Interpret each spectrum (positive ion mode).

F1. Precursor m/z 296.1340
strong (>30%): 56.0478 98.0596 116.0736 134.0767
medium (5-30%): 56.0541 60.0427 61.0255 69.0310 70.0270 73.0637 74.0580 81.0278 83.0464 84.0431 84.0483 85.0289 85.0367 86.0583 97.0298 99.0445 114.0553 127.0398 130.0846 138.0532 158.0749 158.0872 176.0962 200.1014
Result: Ion formula probably C12H18N5O4+. This spectrum alone may not be enough to confirm it. (p = 0.70). RT 3.3 min.
Peak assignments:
- m/z 73.0637 C4H9O+
- m/z 85.0289 C4H5O2+
- m/z 97.0298 C5H5O2+
- m/z 98.0596 C5H8NO+
- m/z 99.0445 C5H7O2+
- m/z 114.0553 C5H8NO2+
- m/z 127.0398 C6H7O3+
- m/z 200.1014 C8H14N3O3+ (loss of C4H4N2O)
Candidates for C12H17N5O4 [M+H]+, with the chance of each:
- 0.27 N6,N6-Dimethyladenosine, CN(C)c1ncnc2c1ncn2C1OC(CO)C(O)C1O
- 0.73 none of these

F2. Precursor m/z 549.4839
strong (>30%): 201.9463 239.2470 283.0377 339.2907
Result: Ion formula probably C35H65O4+. This scan alone may not settle the call. The spectrum may be mixed. RT 3.2 min.

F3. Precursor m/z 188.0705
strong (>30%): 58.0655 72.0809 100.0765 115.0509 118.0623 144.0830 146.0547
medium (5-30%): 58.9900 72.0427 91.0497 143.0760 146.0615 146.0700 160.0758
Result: The ion is C11H10NO2+. This scan alone may not settle the call. Some main peaks are unassigned, so the spectrum may be mixed. RT 3.3 min.

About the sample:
Source: Homo sapiens
Acquired on: ABI Sciex 6600 TripleTOF
Material: Cultured cells
Genotype: circLARP2 knockout
Strain: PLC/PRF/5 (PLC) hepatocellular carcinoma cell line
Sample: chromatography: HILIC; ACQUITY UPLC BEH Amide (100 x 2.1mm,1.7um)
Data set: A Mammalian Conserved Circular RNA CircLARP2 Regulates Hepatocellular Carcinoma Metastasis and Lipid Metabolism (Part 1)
